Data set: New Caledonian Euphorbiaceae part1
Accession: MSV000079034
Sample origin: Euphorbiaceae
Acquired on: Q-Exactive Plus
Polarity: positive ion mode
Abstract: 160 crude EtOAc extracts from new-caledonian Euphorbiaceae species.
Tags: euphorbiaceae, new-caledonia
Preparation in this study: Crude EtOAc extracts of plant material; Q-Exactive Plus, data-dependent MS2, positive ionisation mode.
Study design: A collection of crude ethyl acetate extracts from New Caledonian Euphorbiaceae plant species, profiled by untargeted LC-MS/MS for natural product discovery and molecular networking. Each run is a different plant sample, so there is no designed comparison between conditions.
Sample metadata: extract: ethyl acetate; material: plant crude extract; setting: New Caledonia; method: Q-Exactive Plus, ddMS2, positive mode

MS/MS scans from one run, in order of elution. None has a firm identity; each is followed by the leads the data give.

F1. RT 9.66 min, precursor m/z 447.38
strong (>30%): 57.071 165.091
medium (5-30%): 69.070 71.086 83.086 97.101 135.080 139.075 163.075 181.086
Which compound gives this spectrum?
Fragments with one fitting formula: 97.101 C7H13+, 83.086 C6H11+, 71.086 C5H11+, 69.070 C5H9+, 57.071 C4H9+. No formula scored well. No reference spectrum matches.

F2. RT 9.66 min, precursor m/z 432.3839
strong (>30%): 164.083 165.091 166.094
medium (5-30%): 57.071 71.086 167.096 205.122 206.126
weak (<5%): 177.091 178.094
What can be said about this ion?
Fragments with one fitting formula: 71.086 C5H11+, 57.071 C4H9+. No formula scored well. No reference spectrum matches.

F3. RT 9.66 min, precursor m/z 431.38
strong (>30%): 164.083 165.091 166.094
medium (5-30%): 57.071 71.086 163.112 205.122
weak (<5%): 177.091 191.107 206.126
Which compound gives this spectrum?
Fragments with one fitting formula: 163.112 C11H15O+, 71.086 C5H11+, 57.071 C4H9+. No formula scored well. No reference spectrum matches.

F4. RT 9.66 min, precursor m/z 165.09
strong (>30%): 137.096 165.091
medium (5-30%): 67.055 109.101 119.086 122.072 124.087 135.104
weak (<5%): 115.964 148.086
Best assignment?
Fragments with one fitting formula: 137.096 C9H13O+, 124.087 C6H10N3+, 119.086 C9H11+, 109.101 C8H13+, 67.055 C5H7+. No formula scored well. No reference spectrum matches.

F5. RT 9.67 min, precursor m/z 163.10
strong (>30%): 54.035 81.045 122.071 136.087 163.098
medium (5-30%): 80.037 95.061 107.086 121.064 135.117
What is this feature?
Fragments with one fitting formula: 107.086 C8H11+, 95.061 C5H7N2+, 81.045 C4H5N2+, 54.035 C3H4N+. No formula scored well. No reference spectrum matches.

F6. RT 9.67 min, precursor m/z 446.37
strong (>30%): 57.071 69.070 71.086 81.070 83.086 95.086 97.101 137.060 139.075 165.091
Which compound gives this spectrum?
Fragments with one fitting formula: 97.101 C7H13+, 95.086 C7H11+, 83.086 C6H11+, 81.070 C6H9+, 71.086 C5H11+, 69.070 C5H9+, 57.071 C4H9+. No formula scored well. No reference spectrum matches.

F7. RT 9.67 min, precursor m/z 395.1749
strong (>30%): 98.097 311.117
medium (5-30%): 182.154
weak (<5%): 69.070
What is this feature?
Fragments with one fitting formula: 98.097 C6H12N+. No formula scored well. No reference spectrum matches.

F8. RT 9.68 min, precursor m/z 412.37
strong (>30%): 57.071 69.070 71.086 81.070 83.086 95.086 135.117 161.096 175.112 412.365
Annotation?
Fragments with one fitting formula: 95.086 C7H11+, 83.086 C6H11+, 81.070 C6H9+, 71.086 C5H11+, 69.070 C5H9+, 57.071 C4H9+. No formula scored well. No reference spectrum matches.

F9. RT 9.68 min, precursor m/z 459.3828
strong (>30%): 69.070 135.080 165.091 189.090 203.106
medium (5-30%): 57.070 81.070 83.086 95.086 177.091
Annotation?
Fragments with one fitting formula: 95.086 C7H11+, 83.086 C6H11+, 81.070 C6H9+, 69.070 C5H9+, 57.070 C4H9+. No formula scored well. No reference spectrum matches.

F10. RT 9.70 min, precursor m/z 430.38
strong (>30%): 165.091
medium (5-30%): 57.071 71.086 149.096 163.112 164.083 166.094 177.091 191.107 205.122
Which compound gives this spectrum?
Fragments with one fitting formula: 163.112 C11H15O+, 149.096 C10H13O+, 71.086 C5H11+, 57.071 C4H9+. No formula scored well. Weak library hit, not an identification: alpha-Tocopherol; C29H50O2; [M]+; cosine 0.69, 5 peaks.

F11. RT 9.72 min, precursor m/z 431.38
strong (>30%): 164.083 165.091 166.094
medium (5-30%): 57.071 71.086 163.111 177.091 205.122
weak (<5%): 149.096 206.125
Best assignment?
Fragments with one fitting formula: 71.086 C5H11+, 57.071 C4H9+. No formula scored well. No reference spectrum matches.

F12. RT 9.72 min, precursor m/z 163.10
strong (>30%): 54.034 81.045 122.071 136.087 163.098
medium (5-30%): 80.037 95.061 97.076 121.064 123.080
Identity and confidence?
Fragments with one fitting formula: 95.061 C5H7N2+, 81.045 C4H5N2+, 54.034 C3H4N+. No formula scored well. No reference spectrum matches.

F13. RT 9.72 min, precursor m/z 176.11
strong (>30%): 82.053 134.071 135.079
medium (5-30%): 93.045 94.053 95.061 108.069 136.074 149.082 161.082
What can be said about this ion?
No formula scored well. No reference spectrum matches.

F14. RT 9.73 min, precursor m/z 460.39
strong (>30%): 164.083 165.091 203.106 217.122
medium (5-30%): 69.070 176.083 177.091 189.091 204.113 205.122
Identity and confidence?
Fragments with one fitting formula: 69.070 C5H9+. No formula scored well. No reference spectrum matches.

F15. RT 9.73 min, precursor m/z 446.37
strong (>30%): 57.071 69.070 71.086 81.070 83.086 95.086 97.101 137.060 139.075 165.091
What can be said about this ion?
Fragments with one fitting formula: 97.101 C7H13+, 95.086 C7H11+, 83.086 C6H11+, 81.070 C6H9+, 71.086 C5H11+, 69.070 C5H9+, 57.071 C4H9+. No formula scored well. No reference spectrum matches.

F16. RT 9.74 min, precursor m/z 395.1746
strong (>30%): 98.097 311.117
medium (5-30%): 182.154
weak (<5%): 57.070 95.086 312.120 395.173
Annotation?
Fragments with one fitting formula: 98.097 C6H12N+. No formula scored well. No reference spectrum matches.

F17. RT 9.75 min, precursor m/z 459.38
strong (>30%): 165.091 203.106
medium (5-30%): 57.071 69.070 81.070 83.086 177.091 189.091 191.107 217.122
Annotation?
Fragments with one fitting formula: 83.086 C6H11+, 81.070 C6H9+, 69.070 C5H9+, 57.071 C4H9+. No formula scored well. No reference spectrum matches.

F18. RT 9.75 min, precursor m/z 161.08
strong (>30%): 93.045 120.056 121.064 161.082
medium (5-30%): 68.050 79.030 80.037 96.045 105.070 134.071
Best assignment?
Fragments with one fitting formula: 96.045 C5H6NO+, 93.045 C5H5N2+, 79.030 C4H3N2+, 68.050 C4H6N+. No formula scored well. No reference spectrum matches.

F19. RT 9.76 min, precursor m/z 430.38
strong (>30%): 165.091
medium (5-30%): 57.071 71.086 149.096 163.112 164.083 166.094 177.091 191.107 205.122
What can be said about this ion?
Fragments with one fitting formula: 163.112 C11H15O+, 149.096 C10H13O+, 71.086 C5H11+, 57.071 C4H9+. No formula scored well. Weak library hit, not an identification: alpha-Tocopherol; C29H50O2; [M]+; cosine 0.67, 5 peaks.

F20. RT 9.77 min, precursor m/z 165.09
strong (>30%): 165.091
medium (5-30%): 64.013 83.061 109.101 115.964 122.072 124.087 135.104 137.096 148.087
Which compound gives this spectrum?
Fragments with one fitting formula: 148.087 C8H10N3+, 137.096 C9H13O+, 124.087 C6H10N3+, 109.101 C8H13+. No formula scored well. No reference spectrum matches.

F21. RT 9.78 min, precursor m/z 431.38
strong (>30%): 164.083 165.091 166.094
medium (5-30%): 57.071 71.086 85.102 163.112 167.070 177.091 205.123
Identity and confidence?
Fragments with one fitting formula: 163.112 C11H15O+, 85.102 C6H13+, 71.086 C5H11+. No formula scored well. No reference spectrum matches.

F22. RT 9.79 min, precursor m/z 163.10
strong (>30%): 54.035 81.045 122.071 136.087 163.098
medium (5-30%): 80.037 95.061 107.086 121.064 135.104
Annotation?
Fragments with one fitting formula: 122.071 C6H8N3+, 107.086 C8H11+, 95.061 C5H7N2+, 81.045 C4H5N2+, 54.035 C3H4N+. No formula scored well. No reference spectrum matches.

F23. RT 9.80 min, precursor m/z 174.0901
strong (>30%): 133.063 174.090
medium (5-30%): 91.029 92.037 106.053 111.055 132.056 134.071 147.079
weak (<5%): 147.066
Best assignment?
Fragments with one fitting formula: 132.056 C7H6N3+. No formula scored well. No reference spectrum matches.

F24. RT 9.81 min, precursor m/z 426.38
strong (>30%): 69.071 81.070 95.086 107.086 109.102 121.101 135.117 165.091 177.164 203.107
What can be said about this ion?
Fragments with one fitting formula: 109.102 C8H13+, 107.086 C8H11+, 95.086 C7H11+, 81.070 C6H9+, 69.071 C5H9+. No formula scored well. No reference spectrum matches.

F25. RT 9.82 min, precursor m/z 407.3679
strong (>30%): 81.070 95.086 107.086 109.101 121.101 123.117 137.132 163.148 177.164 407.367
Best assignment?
Fragments with one fitting formula: 163.148 C12H19+, 137.132 C10H17+, 123.117 C9H15+, 109.101 C8H13+, 107.086 C8H11+, 95.086 C7H11+, 81.070 C6H9+. No formula scored well. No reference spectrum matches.

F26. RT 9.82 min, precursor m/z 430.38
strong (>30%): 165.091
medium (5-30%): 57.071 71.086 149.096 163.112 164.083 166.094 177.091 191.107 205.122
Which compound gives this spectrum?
Fragments with one fitting formula: 149.096 C10H13O+, 71.086 C5H11+, 57.071 C4H9+. No formula scored well. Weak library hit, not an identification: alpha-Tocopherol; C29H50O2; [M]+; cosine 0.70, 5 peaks.

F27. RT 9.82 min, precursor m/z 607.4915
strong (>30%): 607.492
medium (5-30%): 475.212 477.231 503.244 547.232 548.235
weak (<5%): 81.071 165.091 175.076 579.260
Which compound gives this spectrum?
Fragments with one fitting formula: 81.071 C6H9+. No formula scored well. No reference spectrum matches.

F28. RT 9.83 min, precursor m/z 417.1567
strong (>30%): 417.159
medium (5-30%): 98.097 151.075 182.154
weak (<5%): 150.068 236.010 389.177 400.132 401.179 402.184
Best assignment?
Fragments with one fitting formula: 98.097 C6H12N+. No formula scored well. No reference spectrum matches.

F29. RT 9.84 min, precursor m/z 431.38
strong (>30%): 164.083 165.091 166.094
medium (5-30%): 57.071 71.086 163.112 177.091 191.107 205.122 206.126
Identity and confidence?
Fragments with one fitting formula: 163.112 C11H15O+, 71.086 C5H11+, 57.071 C4H9+. No formula scored well. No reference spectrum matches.

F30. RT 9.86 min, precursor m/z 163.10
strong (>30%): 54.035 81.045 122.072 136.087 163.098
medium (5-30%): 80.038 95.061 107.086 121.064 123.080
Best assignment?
Fragments with one fitting formula: 122.072 C6H8N3+, 107.086 C8H11+, 95.061 C5H7N2+, 81.045 C4H5N2+. No formula scored well. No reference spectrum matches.
